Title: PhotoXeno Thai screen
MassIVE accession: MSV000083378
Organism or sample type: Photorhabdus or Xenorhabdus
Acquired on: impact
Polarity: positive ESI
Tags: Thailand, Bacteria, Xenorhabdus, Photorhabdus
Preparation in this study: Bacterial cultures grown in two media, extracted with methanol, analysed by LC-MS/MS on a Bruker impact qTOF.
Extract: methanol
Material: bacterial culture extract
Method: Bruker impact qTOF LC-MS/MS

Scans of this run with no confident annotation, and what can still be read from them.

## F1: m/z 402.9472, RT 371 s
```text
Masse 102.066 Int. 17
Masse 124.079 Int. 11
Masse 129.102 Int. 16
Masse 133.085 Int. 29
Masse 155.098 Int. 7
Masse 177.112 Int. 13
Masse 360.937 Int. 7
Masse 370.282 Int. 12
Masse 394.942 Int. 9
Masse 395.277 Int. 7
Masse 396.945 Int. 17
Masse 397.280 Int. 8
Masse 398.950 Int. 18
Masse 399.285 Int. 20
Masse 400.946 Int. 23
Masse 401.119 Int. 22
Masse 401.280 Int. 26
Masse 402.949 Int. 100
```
Losses from the precursor: C2H2O to 360.937. Fragments with one fitting formula: 133.085 C6H13O3+. Commonly read as 133.085 (polyethylene glycol unit), though other structures fit.

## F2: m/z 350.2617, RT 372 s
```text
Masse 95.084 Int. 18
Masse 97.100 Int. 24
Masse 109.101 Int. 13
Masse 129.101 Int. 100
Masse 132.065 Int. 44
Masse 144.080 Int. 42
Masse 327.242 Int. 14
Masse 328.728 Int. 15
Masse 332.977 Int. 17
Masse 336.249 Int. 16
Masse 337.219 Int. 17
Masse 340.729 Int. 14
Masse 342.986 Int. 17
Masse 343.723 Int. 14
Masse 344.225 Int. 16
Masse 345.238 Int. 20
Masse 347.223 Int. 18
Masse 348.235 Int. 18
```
Fragments with one fitting formula: 132.065 C5H10NO3+, 109.101 C8H13+, 97.100 C7H13+, 95.084 C7H11+.

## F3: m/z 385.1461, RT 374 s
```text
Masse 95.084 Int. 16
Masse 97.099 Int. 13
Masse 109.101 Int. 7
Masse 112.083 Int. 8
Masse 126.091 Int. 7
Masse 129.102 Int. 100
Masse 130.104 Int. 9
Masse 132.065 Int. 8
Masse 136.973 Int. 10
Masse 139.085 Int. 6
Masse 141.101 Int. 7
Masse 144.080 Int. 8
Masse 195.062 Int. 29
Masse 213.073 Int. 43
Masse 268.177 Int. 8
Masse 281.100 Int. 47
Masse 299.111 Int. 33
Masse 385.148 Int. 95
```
Fragments with one fitting formula: 141.101 C7H13N2O+, 126.091 C7H12NO+, 109.101 C8H13+, 95.084 C7H11+.

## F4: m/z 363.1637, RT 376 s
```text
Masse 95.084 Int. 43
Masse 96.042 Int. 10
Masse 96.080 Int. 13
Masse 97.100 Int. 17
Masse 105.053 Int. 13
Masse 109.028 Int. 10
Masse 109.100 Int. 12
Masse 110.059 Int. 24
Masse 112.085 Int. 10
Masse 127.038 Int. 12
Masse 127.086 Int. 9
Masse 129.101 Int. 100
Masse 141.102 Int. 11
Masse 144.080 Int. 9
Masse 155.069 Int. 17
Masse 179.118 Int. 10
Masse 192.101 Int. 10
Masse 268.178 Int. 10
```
Fragments with one fitting formula: 155.069 C8H11O3+, 127.086 C6H11N2O+, 112.085 C5H10N3+, 110.059 C6H8NO+, 109.100 C8H13+, 109.028 C6H5O2+, 105.053 C4H9O3+, 97.100 C7H13+, 96.080 C6H10N+, 95.084 C7H11+.

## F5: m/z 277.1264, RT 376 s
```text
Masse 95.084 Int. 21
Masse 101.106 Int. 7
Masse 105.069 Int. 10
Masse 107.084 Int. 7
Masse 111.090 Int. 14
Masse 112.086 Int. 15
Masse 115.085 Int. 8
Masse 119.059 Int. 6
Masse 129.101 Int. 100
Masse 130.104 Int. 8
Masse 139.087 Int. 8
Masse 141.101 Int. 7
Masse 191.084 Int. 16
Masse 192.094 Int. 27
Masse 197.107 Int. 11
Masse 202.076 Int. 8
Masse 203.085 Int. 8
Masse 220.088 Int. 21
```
Fragments with one fitting formula: 119.059 C7H7N2+, 112.086 C5H10N3+, 111.090 C6H11N2+, 107.084 C8H11+, 105.069 C8H9+, 101.106 C5H13N2+, 95.084 C7H11+.

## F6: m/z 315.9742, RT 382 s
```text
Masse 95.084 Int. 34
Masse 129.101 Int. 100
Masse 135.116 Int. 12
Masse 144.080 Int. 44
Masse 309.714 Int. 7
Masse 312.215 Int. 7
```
Fragments with one fitting formula: 95.084 C7H11+.

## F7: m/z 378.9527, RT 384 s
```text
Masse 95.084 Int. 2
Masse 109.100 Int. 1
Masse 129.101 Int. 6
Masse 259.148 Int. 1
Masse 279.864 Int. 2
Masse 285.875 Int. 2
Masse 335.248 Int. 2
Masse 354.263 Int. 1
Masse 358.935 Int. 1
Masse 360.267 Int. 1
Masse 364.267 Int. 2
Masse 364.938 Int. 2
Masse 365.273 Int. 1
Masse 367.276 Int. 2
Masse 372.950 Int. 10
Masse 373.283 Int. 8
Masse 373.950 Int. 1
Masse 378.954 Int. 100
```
Fragments with one fitting formula: 109.100 C8H13+, 95.084 C7H11+.

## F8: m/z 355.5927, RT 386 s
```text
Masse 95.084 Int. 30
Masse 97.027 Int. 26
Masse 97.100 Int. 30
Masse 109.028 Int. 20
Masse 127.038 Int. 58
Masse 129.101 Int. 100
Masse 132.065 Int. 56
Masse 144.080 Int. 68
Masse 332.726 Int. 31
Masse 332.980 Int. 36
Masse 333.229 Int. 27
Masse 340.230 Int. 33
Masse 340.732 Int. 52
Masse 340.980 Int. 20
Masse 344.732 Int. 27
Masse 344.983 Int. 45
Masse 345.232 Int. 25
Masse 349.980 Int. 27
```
Fragments with one fitting formula: 132.065 C5H10NO3+, 127.038 C6H7O3+, 109.028 C6H5O2+, 97.100 C7H13+, 95.084 C7H11+.

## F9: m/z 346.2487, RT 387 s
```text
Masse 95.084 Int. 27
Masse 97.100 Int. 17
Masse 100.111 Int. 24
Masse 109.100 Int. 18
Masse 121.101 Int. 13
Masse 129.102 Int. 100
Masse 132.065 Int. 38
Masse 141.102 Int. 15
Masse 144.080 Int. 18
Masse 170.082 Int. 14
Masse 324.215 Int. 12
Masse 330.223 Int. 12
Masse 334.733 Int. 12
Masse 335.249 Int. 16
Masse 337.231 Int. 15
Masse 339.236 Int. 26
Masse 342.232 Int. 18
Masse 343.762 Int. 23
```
Fragments with one fitting formula: 109.100 C8H13+, 100.111 C6H14N+, 97.100 C7H13+, 95.084 C7H11+.

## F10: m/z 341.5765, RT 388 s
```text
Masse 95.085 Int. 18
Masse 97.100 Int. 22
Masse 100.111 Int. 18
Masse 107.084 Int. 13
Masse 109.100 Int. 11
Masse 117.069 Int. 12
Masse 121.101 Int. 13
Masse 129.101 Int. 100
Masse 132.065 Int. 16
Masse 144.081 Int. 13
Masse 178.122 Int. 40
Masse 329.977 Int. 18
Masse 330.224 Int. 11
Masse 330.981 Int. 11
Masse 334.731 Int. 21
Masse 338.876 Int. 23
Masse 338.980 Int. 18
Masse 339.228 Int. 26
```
Fragments with one fitting formula: 132.065 C5H10NO3+, 117.069 C9H9+, 109.100 C8H13+, 107.084 C8H11+, 100.111 C6H14N+, 97.100 C7H13+, 95.085 C7H11+.

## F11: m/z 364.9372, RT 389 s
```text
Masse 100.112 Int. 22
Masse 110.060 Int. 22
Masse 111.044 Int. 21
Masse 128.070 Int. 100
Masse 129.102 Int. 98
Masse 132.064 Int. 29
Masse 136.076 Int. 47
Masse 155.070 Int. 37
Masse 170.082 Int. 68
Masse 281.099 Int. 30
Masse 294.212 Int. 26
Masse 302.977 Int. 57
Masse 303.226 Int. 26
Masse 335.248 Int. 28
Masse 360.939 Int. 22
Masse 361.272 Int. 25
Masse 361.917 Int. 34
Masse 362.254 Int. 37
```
Fragments with one fitting formula: 132.064 C5H10NO3+, 128.070 C6H10NO2+, 100.112 C6H14N+.

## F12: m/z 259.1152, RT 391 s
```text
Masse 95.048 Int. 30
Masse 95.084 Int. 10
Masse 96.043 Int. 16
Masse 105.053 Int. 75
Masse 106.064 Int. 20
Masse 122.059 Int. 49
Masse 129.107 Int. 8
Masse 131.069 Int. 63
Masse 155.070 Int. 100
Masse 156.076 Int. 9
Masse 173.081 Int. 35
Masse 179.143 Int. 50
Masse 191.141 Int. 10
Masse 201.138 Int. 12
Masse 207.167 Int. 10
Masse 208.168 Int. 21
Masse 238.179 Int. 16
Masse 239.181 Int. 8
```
Fragments with one fitting formula: 106.064 C7H8N+, 105.053 C4H9O3+, 95.084 C7H11+.

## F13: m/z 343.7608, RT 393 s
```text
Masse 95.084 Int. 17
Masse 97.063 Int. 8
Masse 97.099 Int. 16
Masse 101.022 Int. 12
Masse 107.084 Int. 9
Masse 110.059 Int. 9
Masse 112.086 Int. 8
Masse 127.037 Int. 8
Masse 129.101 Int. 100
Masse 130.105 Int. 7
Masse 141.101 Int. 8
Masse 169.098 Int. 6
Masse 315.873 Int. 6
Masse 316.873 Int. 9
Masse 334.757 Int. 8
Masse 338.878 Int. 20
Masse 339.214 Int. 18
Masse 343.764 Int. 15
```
Fragments with one fitting formula: 141.101 C7H13N2O+, 112.086 C5H10N3+, 107.084 C8H11+, 97.099 C7H13+, 95.084 C7H11+.

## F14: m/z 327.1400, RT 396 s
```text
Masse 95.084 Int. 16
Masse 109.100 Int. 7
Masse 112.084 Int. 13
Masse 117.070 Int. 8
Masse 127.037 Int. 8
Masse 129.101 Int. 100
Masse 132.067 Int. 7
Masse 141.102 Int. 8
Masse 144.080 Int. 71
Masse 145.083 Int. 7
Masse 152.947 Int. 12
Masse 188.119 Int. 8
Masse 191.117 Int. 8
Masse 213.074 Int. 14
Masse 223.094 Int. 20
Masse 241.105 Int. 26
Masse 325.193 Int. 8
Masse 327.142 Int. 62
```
Fragments with one fitting formula: 109.100 C8H13+, 95.084 C7H11+.

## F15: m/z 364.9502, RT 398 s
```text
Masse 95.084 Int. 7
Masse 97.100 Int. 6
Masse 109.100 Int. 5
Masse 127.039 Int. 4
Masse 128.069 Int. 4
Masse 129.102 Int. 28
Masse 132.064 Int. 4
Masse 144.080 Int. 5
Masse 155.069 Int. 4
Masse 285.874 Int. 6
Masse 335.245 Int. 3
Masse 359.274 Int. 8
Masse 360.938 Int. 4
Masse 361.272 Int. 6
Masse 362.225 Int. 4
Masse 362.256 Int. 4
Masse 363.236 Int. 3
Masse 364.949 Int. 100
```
Fragments with one fitting formula: 155.069 C8H11O3+, 132.064 C5H10NO3+, 127.039 C6H7O3+, 109.100 C8H13+, 97.100 C7H13+.

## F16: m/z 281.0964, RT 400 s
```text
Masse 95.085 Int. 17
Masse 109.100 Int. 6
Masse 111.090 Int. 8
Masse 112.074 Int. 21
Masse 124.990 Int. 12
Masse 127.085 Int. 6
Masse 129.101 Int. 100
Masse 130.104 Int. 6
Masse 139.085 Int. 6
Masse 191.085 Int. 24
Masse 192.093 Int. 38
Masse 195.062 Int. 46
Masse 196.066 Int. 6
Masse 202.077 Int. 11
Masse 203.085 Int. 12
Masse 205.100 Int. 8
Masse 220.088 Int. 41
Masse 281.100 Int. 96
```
Fragments with one fitting formula: 109.100 C8H13+, 95.085 C7H11+.

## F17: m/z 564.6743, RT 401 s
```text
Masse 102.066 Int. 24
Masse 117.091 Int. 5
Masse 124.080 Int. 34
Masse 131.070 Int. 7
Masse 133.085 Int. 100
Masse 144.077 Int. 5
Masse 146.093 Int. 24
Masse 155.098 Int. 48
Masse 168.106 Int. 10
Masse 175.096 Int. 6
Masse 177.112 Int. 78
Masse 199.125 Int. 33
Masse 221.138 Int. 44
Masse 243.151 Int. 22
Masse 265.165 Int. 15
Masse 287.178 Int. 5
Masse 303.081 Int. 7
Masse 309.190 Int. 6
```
Fragments with one fitting formula: 133.085 C6H13O3+, 131.070 C6H11O3+. Commonly read as 133.085 (polyethylene glycol unit), though other structures fit.

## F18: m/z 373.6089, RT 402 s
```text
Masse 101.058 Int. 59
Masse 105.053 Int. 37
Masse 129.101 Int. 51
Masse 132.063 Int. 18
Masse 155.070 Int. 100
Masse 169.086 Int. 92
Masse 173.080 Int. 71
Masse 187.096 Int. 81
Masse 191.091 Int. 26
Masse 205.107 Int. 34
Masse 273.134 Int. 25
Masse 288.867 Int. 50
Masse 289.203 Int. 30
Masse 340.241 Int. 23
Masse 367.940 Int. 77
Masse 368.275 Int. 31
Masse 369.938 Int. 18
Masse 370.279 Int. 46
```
Fragments with one fitting formula: 105.053 C4H9O3+.

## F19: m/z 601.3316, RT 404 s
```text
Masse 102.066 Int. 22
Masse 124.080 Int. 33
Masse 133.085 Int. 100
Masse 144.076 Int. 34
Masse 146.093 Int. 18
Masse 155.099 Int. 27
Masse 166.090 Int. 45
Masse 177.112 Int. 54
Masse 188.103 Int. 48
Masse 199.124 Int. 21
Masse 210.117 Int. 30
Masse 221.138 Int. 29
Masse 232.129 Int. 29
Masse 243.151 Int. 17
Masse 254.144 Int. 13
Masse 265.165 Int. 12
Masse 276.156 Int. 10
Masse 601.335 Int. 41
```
Fragments with one fitting formula: 133.085 C6H13O3+. Commonly read as 133.085 (polyethylene glycol unit), though other structures fit.

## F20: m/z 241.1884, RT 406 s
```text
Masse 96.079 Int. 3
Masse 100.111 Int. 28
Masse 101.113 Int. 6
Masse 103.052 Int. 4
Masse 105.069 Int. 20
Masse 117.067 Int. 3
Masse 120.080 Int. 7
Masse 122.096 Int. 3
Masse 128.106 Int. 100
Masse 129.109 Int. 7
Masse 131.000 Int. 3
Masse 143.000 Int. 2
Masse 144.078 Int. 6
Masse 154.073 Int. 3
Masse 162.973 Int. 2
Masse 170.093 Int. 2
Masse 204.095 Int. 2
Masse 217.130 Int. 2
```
Fragments with one fitting formula: 128.106 C7H14NO+, 100.111 C6H14N+.

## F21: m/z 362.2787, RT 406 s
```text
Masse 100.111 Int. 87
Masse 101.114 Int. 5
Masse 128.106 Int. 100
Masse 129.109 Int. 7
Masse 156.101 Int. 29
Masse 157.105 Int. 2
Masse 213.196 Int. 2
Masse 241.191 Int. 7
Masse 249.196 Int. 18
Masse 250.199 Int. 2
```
Tentative formulas, best first: C21H36N3O2+ (60% of fragment height). If right, neutral C21H35N3O2, [M+H]+. Assuming C21H36N3O2+: fragments: 156.101 C8H14NO2+, 128.106 C7H14NO+, 100.111 C6H14N+.

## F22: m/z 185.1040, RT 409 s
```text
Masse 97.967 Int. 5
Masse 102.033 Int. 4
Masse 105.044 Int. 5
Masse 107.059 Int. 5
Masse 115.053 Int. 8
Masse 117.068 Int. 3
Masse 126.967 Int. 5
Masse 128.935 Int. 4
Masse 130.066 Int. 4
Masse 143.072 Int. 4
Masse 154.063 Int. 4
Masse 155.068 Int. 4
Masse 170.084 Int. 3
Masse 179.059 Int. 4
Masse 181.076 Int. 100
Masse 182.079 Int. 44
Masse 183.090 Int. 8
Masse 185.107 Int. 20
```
Fragments with one fitting formula: 105.044 C6H5N2+.

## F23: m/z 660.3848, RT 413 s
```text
Masse 102.066 Int. 22
Masse 117.089 Int. 9 [C6H13O2+]
Masse 124.079 Int. 21
Masse 133.085 Int. 100 [C6H13O3+]
Masse 144.076 Int. 25
Masse 155.099 Int. 21
Masse 166.090 Int. 32
Masse 168.108 Int. 16
Masse 177.113 Int. 63 [C11H15NO+•]
Masse 188.103 Int. 32
Masse 199.125 Int. 14
Masse 210.116 Int. 26
Masse 221.138 Int. 31 [C13H19NO2+•]
Masse 232.131 Int. 17 [C14H18NO2+]
Masse 243.152 Int. 12
Masse 254.144 Int. 9
Masse 265.167 Int. 13 [C18H21N2+]
Masse 656.323 Int. 10
```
Ion formula probably C28H58N3O14+. (p = 0.54).
Ranked candidates for C28H57N3O14 [M+H]+: [N-]=[N+]=NCCOCCOCCOCCOCCOCCOCCOCCOCCOCCOCCOCCOCCOCCO, p=22%; not listed, p=78%

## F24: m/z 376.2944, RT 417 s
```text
Masse 100.111 Int. 100 [C6H14N+]
Masse 101.114 Int. 6
Masse 128.106 Int. 35 [C7H14NO+]
Masse 129.106 Int. 3
Masse 156.101 Int. 15 [C8H14NO2+]
Masse 157.105 Int. 1
Masse 249.196 Int. 29
Masse 250.199 Int. 4
```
Ion C22H38N3O2+, likely [M+H]+ of C22H37N3O2; structure open. (p = 0.89).
Ranked candidates for C22H37N3O2 [M+H]+: CNC(CC(C)C)C(=O)N(C)C(CC(C)C)C(=O)NCCc1ccccc1 (in silico), p=15%; not listed, p=85%

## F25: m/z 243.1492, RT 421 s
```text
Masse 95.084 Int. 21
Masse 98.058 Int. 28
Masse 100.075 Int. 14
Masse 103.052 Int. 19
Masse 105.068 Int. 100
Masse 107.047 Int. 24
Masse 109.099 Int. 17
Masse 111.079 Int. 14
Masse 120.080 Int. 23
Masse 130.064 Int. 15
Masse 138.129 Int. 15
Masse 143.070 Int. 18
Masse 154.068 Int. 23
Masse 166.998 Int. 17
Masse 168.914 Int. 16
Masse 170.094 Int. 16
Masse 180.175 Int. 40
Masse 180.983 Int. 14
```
Fragments with one fitting formula: 130.064 C9H8N+, 120.080 C8H10N+, 111.079 C7H11O+, 105.068 C8H9+. Commonly read as 130.064 (indole methylene), 120.080 (phenylalanine immonium), though other structures fit.
